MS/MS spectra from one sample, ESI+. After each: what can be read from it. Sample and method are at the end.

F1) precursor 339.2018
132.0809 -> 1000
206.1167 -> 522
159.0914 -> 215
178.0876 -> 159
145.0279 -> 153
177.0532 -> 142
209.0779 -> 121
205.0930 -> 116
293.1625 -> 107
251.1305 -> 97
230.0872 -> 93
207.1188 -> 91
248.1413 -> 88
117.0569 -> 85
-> Low-mass fragments fit 159.0914 C10H11N2+, 132.0809 C9H10N+. Often a marker: 159.0914 (tryptophan immonium); isomers are possible. RT 4.1 min.

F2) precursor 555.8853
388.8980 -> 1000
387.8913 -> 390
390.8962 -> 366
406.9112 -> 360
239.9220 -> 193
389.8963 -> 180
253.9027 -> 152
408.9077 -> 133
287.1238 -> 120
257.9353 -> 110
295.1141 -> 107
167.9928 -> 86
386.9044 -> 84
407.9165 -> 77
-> Reads as inorganic or metal-containing ion. RT 4.5 min.

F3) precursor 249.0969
139.0025 -> 1000
111.0076 -> 673 = C5H3O3+ (C5H14O4 lost)
157.0490 -> 495 = C7H9O4+ (C3H8O3 lost)
129.0541 -> 393 = C6H9O3+ (C4H8O4 lost)
115.0388 -> 351 = C5H7O3+ (C5H10O4 lost)
101.0234 -> 323 = C4H5O3+ (C6H12O4 lost)
83.0133 -> 271 = C4H3O2+ (C6H14O5 lost)
129.0186 -> 129 = C5H5O4+ (C5H12O3 lost)
157.0128 -> 96
133.0493 -> 80 = C5H9O4+ (C5H8O3 lost)
68.9975 -> 64 = C3HO2+ (C7H16O5 lost)
-> Likely formula C10H16O7 ([M+H]+, ion C10H17O7+). Likely class: Carboxylic acids and derivatives. RT 3.5 min.
Ranked candidates for C10H16O7 [M+H]+: CCOC(=O)CC(O)(CC(=O)OCC)C(=O)O: 0.16; 5-ethoxy-3-ethoxycarbonyl-3-hydroxy-5-oxopentanoic acid, CCOC(=O)CC(O)(CC(=O)O)C(=O)OCC: 0.15; none of these: 0.69

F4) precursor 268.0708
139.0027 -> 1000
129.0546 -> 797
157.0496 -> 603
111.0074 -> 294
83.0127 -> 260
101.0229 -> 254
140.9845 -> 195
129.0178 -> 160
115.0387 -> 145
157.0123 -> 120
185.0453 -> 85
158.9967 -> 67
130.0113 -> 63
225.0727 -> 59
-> Low-mass fragments fit 115.0387 C5H7O3+, 111.0074 C5H3O3+, 101.0229 C4H5O3+, 83.0127 C4H3O2+. RT 3.4 min.

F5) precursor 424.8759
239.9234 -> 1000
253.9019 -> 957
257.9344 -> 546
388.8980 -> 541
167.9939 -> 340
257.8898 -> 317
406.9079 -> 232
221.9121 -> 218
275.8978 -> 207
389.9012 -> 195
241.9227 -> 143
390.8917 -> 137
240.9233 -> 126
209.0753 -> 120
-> Reads as inorganic or metal-containing ion. RT 4.4 min.

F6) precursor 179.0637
179.0629 -> 1000 = precursor
136.0209 -> 853 = C7H6NS+ (C2H5N lost)
164.0394 -> 690 = C8H8N2S+•
135.0131 -> 360 = C7H5NS+•
163.0322 -> 128 = C8H7N2S+ (CH4 lost)
149.9994 -> 118
137.0215 -> 91
109.0103 -> 89 = C6H5S+ (C3H6N2 lost)
89.0389 -> 80 = C7H5+ (C2H6N2S lost)
165.0429 -> 74
166.0362 -> 56
177.0487 -> 47
138.0177 -> 42
162.0891 -> 39
-> Tentatively N,N-dimethyl-1,3-benzothiazol-2-amine, CN(C)c1nc2ccccc2s1 (C9H10N2S, [M+H]+). RT 3.4 min.
Ranked candidates for C9H10N2S [M+H]+: N,N-dimethyl-1,3-benzothiazol-2-amine, CN(C)c1nc2ccccc2s1: 0.67; none of these: 0.33

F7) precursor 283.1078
211.0859 -> 1000 = C13H11N2O+ (C3H4O2 lost)
167.0600 -> 676 = C11H7N2+ (C5H8O3 lost)
283.1073 -> 420 = precursor
253.0942 -> 411
239.0827 -> 325 = C14H11N2O2+ (C2H4O lost)
185.0697 -> 215
235.0851 -> 191
247.0849 -> 129
168.0647 -> 126
212.0882 -> 124
160.0757 -> 109 = C10H10NO+ (C6H5NO2 lost)
223.0830 -> 106
219.0901 -> 105 = C12H13NO3+•
169.0760 -> 103 = C11H9N2+ (C5H6O3 lost)
-> Likely formula C16H14N2O3 ([M+H]+, ion C16H15N2O3+). Likely class: Harmala alkaloids. RT 4.0 min.

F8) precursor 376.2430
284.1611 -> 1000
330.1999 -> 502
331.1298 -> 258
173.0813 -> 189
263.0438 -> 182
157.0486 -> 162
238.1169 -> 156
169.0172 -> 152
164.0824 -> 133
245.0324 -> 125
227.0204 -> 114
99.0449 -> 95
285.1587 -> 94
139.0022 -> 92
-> Neutral losses: C2H6O to 330.1999. Low-mass fragments fit 99.0449 C5H7O2+. RT 3.6 min.

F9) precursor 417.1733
417.1735 -> 1000 = precursor
355.1732 -> 156 = C16H28NaO7+ (CH2O3 lost)
357.1526 -> 75 = C15H26NaO8+ (C2H4O2 lost)
273.1289 -> 67
399.1638 -> 45 = C17H28NaO9+ (H2O lost)
209.0725 -> 22
123.0783 -> 20 = C6H12NaO+
185.0461 -> 19
299.1007 -> 19
170.9952 -> 17
172.1345 -> 17
133.0528 -> 17
290.1010 -> 16 = C12H18O8+•
117.0554 -> 16 = C5H9O3+
-> Best ion formula, uncertain: C17H30NaO10+. RT 4.0 min.
Ranked candidates for C17H30O10 [M+Na]+: CCCC(C)OC1OC(COC(=O)CC(C)(O)CC(=O)O)C(O)C(O)C1O: 0.39; none of these: 0.61

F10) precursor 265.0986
265.0966 -> 1000 = precursor
206.0837 -> 758 = C14H10N2+•
247.0866 -> 366 = C16H11N2O+ (H2O lost)
207.0895 -> 287
219.0907 -> 203 = C15H11N2+ (CH2O2 lost)
167.0609 -> 147 = C11H7N2+ (C5H6O2 lost)
248.0901 -> 65
235.0834 -> 53
185.0701 -> 50 = C11H9N2O+ (C5H4O lost)
208.0960 -> 41
220.0939 -> 40
-> [M+H]+ of C16H12N2O2, probably Perlolyrine, OCc1ccc(-c2nccc3c2[nH]c2ccccc23)o1. RT 3.9 min.
Ranked candidates for C16H12N2O2 [M+H]+: Perlolyrine, OCc1ccc(-c2nccc3c2[nH]c2ccccc23)o1: 0.73; none of these: 0.27

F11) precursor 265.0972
206.0837 -> 1000 = C14H10N2+•
265.0965 -> 929 = precursor
247.0864 -> 412 = C16H11N2O+ (H2O lost)
207.0892 -> 292
219.0922 -> 232 = C15H11N2+ (CH2O2 lost)
167.0598 -> 148 = C11H7N2+ (C5H6O2 lost)
248.0904 -> 97
185.0710 -> 81 = C11H9N2O+ (C5H4O lost)
220.0967 -> 73
235.0874 -> 72 = C15H11N2O+ (CH2O lost)
208.0935 -> 41
-> [M+H]+ of C16H12N2O2, probably Perlolyrine, OCc1ccc(-c2nccc3c2[nH]c2ccccc23)o1. RT 3.9 min.
Ranked candidates for C16H12N2O2 [M+H]+: Perlolyrine, OCc1ccc(-c2nccc3c2[nH]c2ccccc23)o1: 0.74; none of these: 0.26

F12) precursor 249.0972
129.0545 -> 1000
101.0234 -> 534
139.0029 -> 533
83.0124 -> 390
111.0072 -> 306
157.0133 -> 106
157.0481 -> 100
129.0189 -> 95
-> Low-mass fragments fit 129.0189 C5H5O4+, 101.0234 C4H5O3+, 83.0124 C4H3O2+. RT 3.2 min.

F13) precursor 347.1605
329.1497 -> 1000 = C18H21N2O4+ (H2O lost)
285.1229 -> 710 = C16H17N2O3+ (C2H6O2 lost)
253.0969 -> 499 = C15H13N2O2+ (C3H10O3 lost)
256.0827 -> 453
257.0913 -> 351 = C14H13N2O3+ (C4H10O2 lost)
240.0891 -> 164 = C14H12N2O2+•
286.1276 -> 161
330.1532 -> 156
239.0807 -> 149
229.0961 -> 133 = C13H13N2O2+ (C5H10O3 lost)
258.0962 -> 75
254.0996 -> 72
301.1179 -> 67 = C16H17N2O4+ (C2H6O lost)
160.0754 -> 64 = C10H10NO+ (C8H13NO4 lost)
-> Likely formula C18H22N2O5 ([M+H]+, ion C18H23N2O5+). RT 3.3 min.

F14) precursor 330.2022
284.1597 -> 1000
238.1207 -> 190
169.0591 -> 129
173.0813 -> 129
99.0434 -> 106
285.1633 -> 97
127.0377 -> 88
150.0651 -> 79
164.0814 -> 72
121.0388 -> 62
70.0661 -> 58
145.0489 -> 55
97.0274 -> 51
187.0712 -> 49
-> Tentative formulas, best first: C15H28N3O5+ (78% of fragment height). If right, neutral C15H27N3O5, [M+H]+. If C15H28N3O5+: fragments: 284.1597 C13H22N3O4+, 187.0712 C7H11N2O4+, 173.0813 C8H13O4+, 164.0814 C8H10N3O+, 145.0489 C6H9O4+, 121.0388 C6H5N2O+, 99.0434 C5H7O2+, 70.0661 C4H8N+. Neutral losses: C2H6O to 284.1597. RT 3.0 min.

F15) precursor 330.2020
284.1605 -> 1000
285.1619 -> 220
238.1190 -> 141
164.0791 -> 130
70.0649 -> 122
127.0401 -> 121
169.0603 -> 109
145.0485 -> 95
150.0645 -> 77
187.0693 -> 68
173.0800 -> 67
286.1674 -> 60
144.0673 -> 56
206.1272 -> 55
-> Tentative formulas, best first: C15H28N3O5+ (54% of fragment height). Neutral losses: C2H6O to 284.1605. Low-mass fragments fit 169.0603 C7H9N2O3+, 70.0649 C4H8N+. RT 3.1 min.

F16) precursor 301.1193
283.1085 -> 1000 = C16H15N2O3+ (H2O lost)
211.0862 -> 772 = C13H11N2O+ (C3H6O3 lost)
239.0815 -> 547 = C14H11N2O2+ (C2H6O2 lost)
195.0918 -> 398 = C13H11N2+ (C3H6O4 lost)
185.0699 -> 290 = C11H9N2O+ (C5H8O3 lost)
167.0607 -> 237 = C11H7N2+ (C5H10O4 lost)
285.1237 -> 234
235.0897 -> 228
265.0961 -> 216 = C16H13N2O2+ (2 H2O lost)
284.1111 -> 188
247.0854 -> 161 = C16H11N2O+ (3 H2O lost)
207.0896 -> 137 = C11H13NO3+•
219.0921 -> 101 = C15H11N2+ (CH6O4 lost)
241.0968 -> 100 = C14H13N2O2+ (C2H4O2 lost)
-> Tentatively 3,4,5-trihydroxy-1-(9H-pyrido[3,4-b]indol-1-yl)pentan-1-one, O=C(CC(O)C(O)CO)c1nccc2c1[nH]c1ccccc12 (C16H16N2O4, [M+H]+). Likely class: Harmala alkaloids. RT 3.1 min.
Ranked candidates for C16H16N2O4 [M+H]+: 3,4,5-trihydroxy-1-(9H-pyrido[3,4-b]indol-1-yl)pentan-1-one, O=C(CC(O)C(O)CO)c1nccc2c1[nH]c1ccccc12: 0.51; none of these: 0.49

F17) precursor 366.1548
348.1444 -> 1000 = C18H22NO6+ (H2O lost)
288.0871 -> 466 = C15H14NO5+ (C3H10O2 lost)
318.1342 -> 390 = C17H20NO5+ (CH4O2 lost)
209.0778 -> 187
203.0529 -> 175
289.0894 -> 156
260.0899 -> 141 = C11H16O7+•
319.1337 -> 138
232.0948 -> 133
349.1489 -> 131
202.0493 -> 120 = C11H8NO3+ (C7H16O4 lost)
289.1331 -> 100
242.0794 -> 90
262.1058 -> 77
-> Best ion formula, uncertain: C18H24NO7+. RT 3.8 min.
Ranked candidates for C18H23NO7 [M+H]+: COc1cc2c(OC)c(CC(O)C(C)(C)O)c(=O)n(C)c2c2c1OCO2: 0.11; none of these: 0.89

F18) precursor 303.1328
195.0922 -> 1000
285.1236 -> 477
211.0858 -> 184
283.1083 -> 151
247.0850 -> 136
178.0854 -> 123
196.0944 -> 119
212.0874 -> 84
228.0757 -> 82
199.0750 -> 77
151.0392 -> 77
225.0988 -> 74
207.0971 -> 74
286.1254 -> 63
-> Tentative formulas, best first: C16H19N2O4+ (72% of fragment height). If right, neutral C16H18N2O4, [M+H]+. If C16H19N2O4+: fragment formulas: 285.1236 C16H17N2O3+, 211.0858 C13H11N2O+, 199.0750 C13H11O2+, 195.0922 C13H11N2+, 178.0854 C10H12NO2+, 151.0392 C8H7O3+. RT 2.8 min.

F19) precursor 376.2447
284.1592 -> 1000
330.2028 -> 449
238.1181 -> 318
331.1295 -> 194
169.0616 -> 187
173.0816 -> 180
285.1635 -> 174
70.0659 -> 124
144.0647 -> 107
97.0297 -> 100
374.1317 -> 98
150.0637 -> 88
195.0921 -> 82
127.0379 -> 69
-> Neutral losses: C2H6O to 330.2028. Low-mass fragments fit 144.0647 C6H10NO3+, 70.0659 C4H8N+. RT 3.7 min.

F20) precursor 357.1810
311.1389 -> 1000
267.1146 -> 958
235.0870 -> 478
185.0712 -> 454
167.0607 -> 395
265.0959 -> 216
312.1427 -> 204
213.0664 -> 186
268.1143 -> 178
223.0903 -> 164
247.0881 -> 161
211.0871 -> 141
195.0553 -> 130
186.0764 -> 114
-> Likely formula C20H24N2O4 ([M+H]+, ion C20H25N2O4+). RT 4.3 min.

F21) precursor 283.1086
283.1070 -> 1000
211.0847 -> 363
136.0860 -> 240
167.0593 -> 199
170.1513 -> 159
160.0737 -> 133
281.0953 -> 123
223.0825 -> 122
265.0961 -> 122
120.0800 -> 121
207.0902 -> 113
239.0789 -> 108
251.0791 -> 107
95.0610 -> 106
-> Best ion formula, uncertain: C16H15N2O3+. RT 3.3 min.

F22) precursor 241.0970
167.0600 -> 1000 = C11H7N2+ (C3H6O2 lost)
185.0705 -> 314 = C11H9N2O+ (C3H4O lost)
168.0630 -> 114
140.0495 -> 70 = C10H6N+ (C4H7NO2 lost)
195.0542 -> 51 = C12H7N2O+ (C2H6O lost)
213.0666 -> 49 = C12H9N2O2+ (C2H4 lost)
-> Tentatively CCOC(=O)c1cc2c(cn1)[nH]c1ccccc12 (C14H12N2O2, [M+H]+). Likely class: Indoles and derivatives. RT 4.5 min.
Ranked candidates for C14H12N2O2 [M+H]+: CCOC(=O)c1cc2c(cn1)[nH]c1ccccc12: 0.69; 1-Ethoxycarbonyl-beta-carboline, CCOC(=O)c1nccc2c1[nH]c1ccccc12: 0.14; none of these: 0.17

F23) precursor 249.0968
139.0024 -> 1000
129.0543 -> 664 = C6H9O3+ (C4H8O4 lost)
101.0231 -> 586 = C4H5O3+ (C6H12O4 lost)
111.0074 -> 536 = C5H3O3+ (C5H14O4 lost)
83.0129 -> 482 = C4H3O2+ (C6H14O5 lost)
157.0491 -> 262 = C7H9O4+ (C3H8O3 lost)
157.0127 -> 127
115.0388 -> 92 = C5H7O3+ (C5H10O4 lost)
129.0180 -> 77 = C5H5O4+ (C5H12O3 lost)
140.0053 -> 54
130.0587 -> 54
-> Likely formula C10H16O7 ([M+H]+, ion C10H17O7+). Likely class: Carboxylic acids and derivatives. RT 3.4 min.
Ranked candidates for C10H16O7 [M+H]+: CCOC(=O)CC(O)(CC(=O)OCC)C(=O)O: 0.15; 5-ethoxy-3-ethoxycarbonyl-3-hydroxy-5-oxopentanoic acid, CCOC(=O)CC(O)(CC(=O)O)C(=O)OCC: 0.15; none of these: 0.70

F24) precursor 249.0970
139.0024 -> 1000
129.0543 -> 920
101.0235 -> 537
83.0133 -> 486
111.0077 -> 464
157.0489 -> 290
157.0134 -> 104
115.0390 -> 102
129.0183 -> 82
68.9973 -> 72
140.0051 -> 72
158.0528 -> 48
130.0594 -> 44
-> Low-mass fragments fit 115.0390 C5H7O3+, 101.0235 C4H5O3+, 83.0133 C4H3O2+. RT 3.3 min.

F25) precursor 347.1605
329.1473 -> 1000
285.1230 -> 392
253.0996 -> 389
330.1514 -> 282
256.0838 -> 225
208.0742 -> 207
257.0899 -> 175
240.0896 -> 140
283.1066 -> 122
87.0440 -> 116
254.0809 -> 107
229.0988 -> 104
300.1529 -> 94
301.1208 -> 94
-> Low-mass fragments fit 87.0440 C4H7O2+. RT 3.1 min.

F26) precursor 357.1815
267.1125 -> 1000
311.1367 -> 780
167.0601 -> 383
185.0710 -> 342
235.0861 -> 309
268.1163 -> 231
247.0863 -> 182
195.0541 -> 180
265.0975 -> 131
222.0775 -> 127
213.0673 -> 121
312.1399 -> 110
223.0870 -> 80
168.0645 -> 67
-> Likely formula C20H24N2O4 ([M+H]+, ion C20H25N2O4+). RT 4.3 min.

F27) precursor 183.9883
165.9777 -> 1000 = C7H4NS2+ (H2O lost)
108.0026 -> 297 = C6H4S+•
122.0056 -> 295 = C6H4NS+ (CH2OS lost)
166.9819 -> 140
138.9665 -> 77
130.0399 -> 66
167.9741 -> 65
-> Tentatively 2-hydroxysulfanyl-1,3-benzothiazole, OSc1nc2ccccc2s1 (C7H5NOS2, [M+H]+). RT 4.4 min.
Ranked candidates for C7H5NOS2 [M+H]+: 2-hydroxysulfanyl-1,3-benzothiazole, OSc1nc2ccccc2s1: 0.60; none of these: 0.40

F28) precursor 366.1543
348.1440 -> 1000 = C18H22NO6+ (H2O lost)
288.0876 -> 862 = C15H14NO5+ (C3H10O2 lost)
318.1338 -> 680 = C17H20NO5+ (CH4O2 lost)
232.0961 -> 376 = C13H14NO3+ (C5H10O4 lost)
349.1497 -> 332
202.0481 -> 233 = C8H10O6+•
319.1386 -> 228
203.0534 -> 206
289.1302 -> 199 = C16H19NO4+•
260.0902 -> 158 = C11H16O7+•
87.0450 -> 131 = C4H7O2+
289.0936 -> 130
148.0736 -> 108
174.0545 -> 105 = C10H8NO2+ (C8H16O5 lost)
-> Best ion formula, uncertain: C18H24NO7+. RT 3.8 min.
Ranked candidates for C18H23NO7 [M+H]+: COc1cc2c(OC)c(CC(O)C(C)(C)O)c(=O)n(C)c2c2c1OCO2: 0.12; none of these: 0.88

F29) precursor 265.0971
206.0834 -> 1000 = C14H10N2+•
265.0970 -> 833 = precursor
247.0860 -> 408 = C16H11N2O+ (H2O lost)
207.0890 -> 311
219.0914 -> 275 = C15H11N2+ (CH2O2 lost)
167.0602 -> 165 = C11H7N2+ (C5H6O2 lost)
248.0903 -> 100
235.0867 -> 99 = C15H11N2O+ (CH2O lost)
220.0951 -> 66
185.0716 -> 64 = C11H9N2O+ (C5H4O lost)
-> [M+H]+ of C16H12N2O2, probably Perlolyrine, OCc1ccc(-c2nccc3c2[nH]c2ccccc23)o1. RT 4.0 min.
Ranked candidates for C16H12N2O2 [M+H]+: Perlolyrine, OCc1ccc(-c2nccc3c2[nH]c2ccccc23)o1: 0.74; none of these: 0.26

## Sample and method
Source given for the study: food metagenome
Mass spectrometer: maXis
Preparation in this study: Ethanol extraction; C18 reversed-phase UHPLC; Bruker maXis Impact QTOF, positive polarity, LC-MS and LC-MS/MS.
Sample metadata: method: C18 RP-UHPLC, maXis Impact, positive mode; extract: ethanol; setting: Amazon food; material: food; food: Plantain with butter and sugar
Project: UrbanizationGradient Foods
MassIVE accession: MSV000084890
